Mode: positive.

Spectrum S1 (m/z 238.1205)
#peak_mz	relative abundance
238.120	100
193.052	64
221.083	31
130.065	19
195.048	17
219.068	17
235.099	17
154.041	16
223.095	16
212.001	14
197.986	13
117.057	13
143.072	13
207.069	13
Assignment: Fragments with one fitting formula: 130.065 C9H8N+. Commonly read as 130.065 (indole methylene), though other structures fit. Formula: undetermined. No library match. Observed at 6.1 min.

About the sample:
Sample origin: Smenospongia (sponge)
Setting: Florida Keys
Method: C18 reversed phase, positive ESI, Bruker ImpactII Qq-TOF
Material: frozen sponge tissue
Extract: dichloromethane-methanol (1:1)
Dataset: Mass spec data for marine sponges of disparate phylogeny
Tags: Marine sponge, Natural products
